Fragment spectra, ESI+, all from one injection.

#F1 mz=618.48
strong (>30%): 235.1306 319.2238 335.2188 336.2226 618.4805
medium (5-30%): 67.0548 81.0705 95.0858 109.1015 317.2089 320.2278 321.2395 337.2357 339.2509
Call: Small ions: 109.1015 C8H13+, 95.0858 C7H11+, 81.0705 C6H9+, 67.0548 C5H7+. No formula scored well. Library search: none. Retention time: 8.6 min.

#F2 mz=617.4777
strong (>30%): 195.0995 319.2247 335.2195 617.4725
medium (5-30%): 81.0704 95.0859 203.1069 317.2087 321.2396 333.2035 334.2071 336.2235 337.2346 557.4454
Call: Small ions: 95.0859 C7H11+, 81.0704 C6H9+. No formula scored well. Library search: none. Retention time: 8.7 min.

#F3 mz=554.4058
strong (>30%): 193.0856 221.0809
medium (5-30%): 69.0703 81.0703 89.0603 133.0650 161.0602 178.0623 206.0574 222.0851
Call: Small ions: 89.0603 C4H9O2+, 81.0703 C6H9+, 69.0703 C5H9+. No formula scored well. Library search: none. Retention time: 8.6 min.

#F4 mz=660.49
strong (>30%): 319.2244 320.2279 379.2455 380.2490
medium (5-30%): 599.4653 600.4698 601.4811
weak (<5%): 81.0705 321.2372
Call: Ion C38H68NaO7+, likely [M+Na]+ of C38H68O7; structure open. What was isolated is the M+1 isotope of that ion. Confidence 0.86. Retention time: 8.7 min.

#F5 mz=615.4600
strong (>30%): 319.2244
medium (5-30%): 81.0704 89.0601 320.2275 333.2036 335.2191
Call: Small ions: 89.0601 C4H9O2+, 81.0704 C6H9+. No formula scored well. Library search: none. Retention time: 8.5 min.

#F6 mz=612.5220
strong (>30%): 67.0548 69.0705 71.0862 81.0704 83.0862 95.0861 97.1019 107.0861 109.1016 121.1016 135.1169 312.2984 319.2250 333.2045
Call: Small ions: 135.1169 C10H15+, 121.1016 C9H13+, 109.1016 C8H13+, 107.0861 C8H11+, 97.1019 C7H13+, 95.0861 C7H11+, 83.0862 C6H11+, 81.0704 C6H9+, 71.0862 C5H11+, 69.0705 C5H9+, 67.0548 C5H7+. No formula scored well. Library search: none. Retention time: 8.5 min.

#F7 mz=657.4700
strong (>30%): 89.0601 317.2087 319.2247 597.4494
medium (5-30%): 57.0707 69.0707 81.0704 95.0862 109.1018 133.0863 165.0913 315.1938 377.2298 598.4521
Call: Small ions: 133.0863 C6H13O3+, 109.1018 C8H13+, 95.0862 C7H11+, 89.0601 C4H9O2+, 81.0704 C6H9+, 69.0707 C5H9+, 57.0707 C4H9+. Commonly read as 133.0863 (polyethylene glycol unit), 89.0601 (polyethylene glycol unit), though other structures fit. No formula scored well. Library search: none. Retention time: 8.6 min.

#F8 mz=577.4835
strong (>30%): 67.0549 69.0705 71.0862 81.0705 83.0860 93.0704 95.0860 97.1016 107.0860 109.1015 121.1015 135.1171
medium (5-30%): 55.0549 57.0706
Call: Small ions: 135.1171 C10H15+, 121.1015 C9H13+, 109.1015 C8H13+, 107.0860 C8H11+, 97.1016 C7H13+, 95.0860 C7H11+, 93.0704 C7H9+, 83.0860 C6H11+, 81.0705 C6H9+, 71.0862 C5H11+, 69.0705 C5H9+, 67.0549 C5H7+, 57.0706 C4H9+, 55.0549 C4H7+. No formula scored well. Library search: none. Retention time: 8.6 min.

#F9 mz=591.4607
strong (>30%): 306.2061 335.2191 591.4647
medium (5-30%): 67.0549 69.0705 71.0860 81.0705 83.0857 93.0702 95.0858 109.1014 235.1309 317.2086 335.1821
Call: Small ions: 109.1014 C8H13+, 95.0858 C7H11+, 93.0702 C7H9+, 83.0857 C6H11+, 81.0705 C6H9+, 71.0860 C5H11+, 69.0705 C5H9+, 67.0549 C5H7+. No formula scored well. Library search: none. Retention time: 8.6 min.

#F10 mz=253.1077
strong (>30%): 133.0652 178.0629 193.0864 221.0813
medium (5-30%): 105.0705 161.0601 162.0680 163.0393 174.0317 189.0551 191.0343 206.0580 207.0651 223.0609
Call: Small ions: 105.0705 C8H9+. No formula scored well. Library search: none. Retention time: 8.6 min.

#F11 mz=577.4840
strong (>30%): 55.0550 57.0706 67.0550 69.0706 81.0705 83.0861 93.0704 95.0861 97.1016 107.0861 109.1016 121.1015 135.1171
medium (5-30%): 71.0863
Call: Small ions: 135.1171 C10H15+, 121.1015 C9H13+, 109.1016 C8H13+, 107.0861 C8H11+, 97.1016 C7H13+, 95.0861 C7H11+, 93.0704 C7H9+, 83.0861 C6H11+, 81.0705 C6H9+, 71.0863 C5H11+, 69.0706 C5H9+, 67.0550 C5H7+, 57.0706 C4H9+, 55.0550 C4H7+. No formula scored well. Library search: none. Retention time: 8.5 min.

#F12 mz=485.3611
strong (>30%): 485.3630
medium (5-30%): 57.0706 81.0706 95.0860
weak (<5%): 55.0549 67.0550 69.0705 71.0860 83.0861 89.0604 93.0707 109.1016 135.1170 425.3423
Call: Small ions: 135.1170 C10H15+, 109.1016 C8H13+, 95.0860 C7H11+, 93.0707 C7H9+, 89.0604 C4H9O2+, 83.0861 C6H11+, 81.0706 C6H9+, 71.0860 C5H11+, 69.0705 C5H9+, 67.0550 C5H7+, 57.0706 C4H9+, 55.0549 C4H7+. Commonly read as 89.0604 (polyethylene glycol unit), though other structures fit. No formula scored well. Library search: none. Retention time: 8.6 min.

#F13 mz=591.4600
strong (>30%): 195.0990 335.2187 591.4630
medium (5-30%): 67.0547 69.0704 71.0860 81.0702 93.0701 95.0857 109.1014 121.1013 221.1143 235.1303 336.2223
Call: Small ions: 121.1013 C9H13+, 109.1014 C8H13+, 95.0857 C7H11+, 93.0701 C7H9+, 81.0702 C6H9+, 71.0860 C5H11+, 69.0704 C5H9+, 67.0547 C5H7+. No formula scored well. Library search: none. Retention time: 8.7 min.

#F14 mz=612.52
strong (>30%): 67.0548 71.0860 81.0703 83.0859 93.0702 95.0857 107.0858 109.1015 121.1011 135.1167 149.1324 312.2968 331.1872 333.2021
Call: Small ions: 149.1324 C11H17+, 135.1167 C10H15+, 121.1011 C9H13+, 109.1015 C8H13+, 107.0858 C8H11+, 95.0857 C7H11+, 93.0702 C7H9+, 83.0859 C6H11+, 81.0703 C6H9+, 71.0860 C5H11+, 67.0548 C5H7+. No formula scored well. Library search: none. Retention time: 8.6 min.

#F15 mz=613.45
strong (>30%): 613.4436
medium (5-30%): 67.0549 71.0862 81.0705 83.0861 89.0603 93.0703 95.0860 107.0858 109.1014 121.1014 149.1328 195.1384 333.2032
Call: Small ions: 149.1328 C11H17+, 121.1014 C9H13+, 109.1014 C8H13+, 107.0858 C8H11+, 95.0860 C7H11+, 93.0703 C7H9+, 89.0603 C4H9O2+, 83.0861 C6H11+, 81.0705 C6H9+, 71.0862 C5H11+, 67.0549 C5H7+. Commonly read as 89.0603 (polyethylene glycol unit), though other structures fit. No formula scored well. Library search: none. Retention time: 8.6 min.

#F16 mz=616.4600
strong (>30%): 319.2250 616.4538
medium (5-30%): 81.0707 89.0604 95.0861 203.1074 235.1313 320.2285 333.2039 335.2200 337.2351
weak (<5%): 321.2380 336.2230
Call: Ion formula probably C36H64NaO6+. What was isolated is the M+1 isotope of that ion. Confidence 0.61. Retention time: 8.6 min.

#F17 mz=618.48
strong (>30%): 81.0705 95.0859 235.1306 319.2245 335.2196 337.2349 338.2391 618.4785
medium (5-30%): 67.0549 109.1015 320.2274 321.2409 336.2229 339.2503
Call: Small ions: 109.1015 C8H13+, 95.0859 C7H11+, 81.0705 C6H9+, 67.0549 C5H7+. No formula scored well. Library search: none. Retention time: 8.5 min.

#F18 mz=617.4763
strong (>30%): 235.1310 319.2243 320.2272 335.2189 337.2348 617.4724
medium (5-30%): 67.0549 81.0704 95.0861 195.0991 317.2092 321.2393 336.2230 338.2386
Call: Small ions: 95.0861 C7H11+, 81.0704 C6H9+, 67.0549 C5H7+. No formula scored well. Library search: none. Retention time: 8.5 min.

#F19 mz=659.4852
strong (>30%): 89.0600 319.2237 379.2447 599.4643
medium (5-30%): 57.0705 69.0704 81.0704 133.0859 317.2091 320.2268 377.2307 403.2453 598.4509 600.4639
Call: Small ions: 89.0600 C4H9O2+, 81.0704 C6H9+, 69.0704 C5H9+, 57.0705 C4H9+. Commonly read as 89.0600 (polyethylene glycol unit), though other structures fit. No formula scored well. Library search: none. Retention time: 8.6 min.

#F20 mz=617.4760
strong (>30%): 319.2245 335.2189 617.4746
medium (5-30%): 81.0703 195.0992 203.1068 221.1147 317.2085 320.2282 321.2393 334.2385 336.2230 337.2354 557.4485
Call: Small ions: 81.0703 C6H9+. No formula scored well. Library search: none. Retention time: 8.6 min.

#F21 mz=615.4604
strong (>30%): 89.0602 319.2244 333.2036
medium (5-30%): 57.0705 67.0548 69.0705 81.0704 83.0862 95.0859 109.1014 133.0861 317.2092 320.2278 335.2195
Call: Small ions: 109.1014 C8H13+, 95.0859 C7H11+, 89.0602 C4H9O2+, 83.0862 C6H11+, 81.0704 C6H9+, 69.0705 C5H9+, 67.0548 C5H7+, 57.0705 C4H9+. Commonly read as 89.0602 (polyethylene glycol unit), though other structures fit. No formula scored well. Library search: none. Retention time: 8.6 min.

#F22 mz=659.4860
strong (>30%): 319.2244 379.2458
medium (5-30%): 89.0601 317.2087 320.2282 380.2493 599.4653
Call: Small ions: 89.0601 C4H9O2+. No formula scored well. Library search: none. Retention time: 8.7 min.

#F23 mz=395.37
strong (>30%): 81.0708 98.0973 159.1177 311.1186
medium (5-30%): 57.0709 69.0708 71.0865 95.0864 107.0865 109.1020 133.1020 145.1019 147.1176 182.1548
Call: Small ions: 159.1177 C12H15+, 147.1176 C11H15+, 145.1019 C11H13+, 133.1020 C10H13+, 109.1020 C8H13+, 107.0865 C8H11+, 98.0973 C6H12N+, 95.0864 C7H11+, 81.0708 C6H9+, 71.0865 C5H11+, 69.0708 C5H9+, 57.0709 C4H9+. No formula scored well. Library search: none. Retention time: 8.7 min.

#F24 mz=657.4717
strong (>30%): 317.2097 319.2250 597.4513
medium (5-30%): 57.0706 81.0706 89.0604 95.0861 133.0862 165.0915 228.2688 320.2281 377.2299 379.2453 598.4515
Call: Small ions: 95.0861 C7H11+, 89.0604 C4H9O2+, 81.0706 C6H9+, 57.0706 C4H9+. Commonly read as 89.0604 (polyethylene glycol unit), though other structures fit. No formula scored well. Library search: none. Retention time: 8.5 min.

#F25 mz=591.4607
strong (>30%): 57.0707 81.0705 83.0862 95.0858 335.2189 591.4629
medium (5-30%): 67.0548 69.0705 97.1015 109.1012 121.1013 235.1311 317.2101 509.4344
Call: Small ions: 121.1013 C9H13+, 109.1012 C8H13+, 97.1015 C7H13+, 95.0858 C7H11+, 83.0862 C6H11+, 81.0705 C6H9+, 69.0705 C5H9+, 67.0548 C5H7+, 57.0707 C4H9+. No formula scored well. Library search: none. Retention time: 8.5 min.

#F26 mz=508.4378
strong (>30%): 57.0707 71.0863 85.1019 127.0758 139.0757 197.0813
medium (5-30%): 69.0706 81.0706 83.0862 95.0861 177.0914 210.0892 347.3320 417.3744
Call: Small ions: 127.0758 C7H11O2+, 95.0861 C7H11+, 85.1019 C6H13+, 83.0862 C6H11+, 81.0706 C6H9+, 71.0863 C5H11+, 69.0706 C5H9+, 57.0707 C4H9+. No formula scored well. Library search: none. Retention time: 8.6 min.

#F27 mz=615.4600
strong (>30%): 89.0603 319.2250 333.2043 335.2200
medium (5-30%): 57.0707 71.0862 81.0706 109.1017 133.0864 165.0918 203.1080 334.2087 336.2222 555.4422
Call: Small ions: 133.0864 C6H13O3+, 109.1017 C8H13+, 89.0603 C4H9O2+, 81.0706 C6H9+, 71.0862 C5H11+, 57.0707 C4H9+. Commonly read as 89.0603 (polyethylene glycol unit), though other structures fit. No formula scored well. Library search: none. Retention time: 8.7 min.

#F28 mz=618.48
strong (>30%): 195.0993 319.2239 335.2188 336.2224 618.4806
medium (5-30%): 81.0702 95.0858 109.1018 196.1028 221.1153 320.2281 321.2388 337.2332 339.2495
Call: Small ions: 109.1018 C8H13+, 95.0858 C7H11+, 81.0702 C6H9+. No formula scored well. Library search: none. Retention time: 8.7 min.

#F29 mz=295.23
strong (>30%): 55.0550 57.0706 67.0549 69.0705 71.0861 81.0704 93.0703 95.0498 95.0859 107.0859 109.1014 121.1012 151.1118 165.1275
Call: Small ions: 95.0859 C7H11+, 95.0498 C6H7O+, 93.0703 C7H9+, 81.0704 C6H9+, 71.0861 C5H11+, 69.0705 C5H9+, 67.0549 C5H7+, 57.0706 C4H9+, 55.0550 C4H7+. No formula scored well. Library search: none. Retention time: 8.6 min.

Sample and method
Sample origin: Euphorbiaceae
Instrument: Q-Exactive Plus
Preparation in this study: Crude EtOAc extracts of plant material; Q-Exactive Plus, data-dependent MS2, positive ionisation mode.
Setting: New Caledonia
Extract: ethyl acetate
Method: Q-Exactive Plus, ddMS2, positive mode
Material: plant crude extract
Title: New Caledonian Euphorbiaceae part1
Accession: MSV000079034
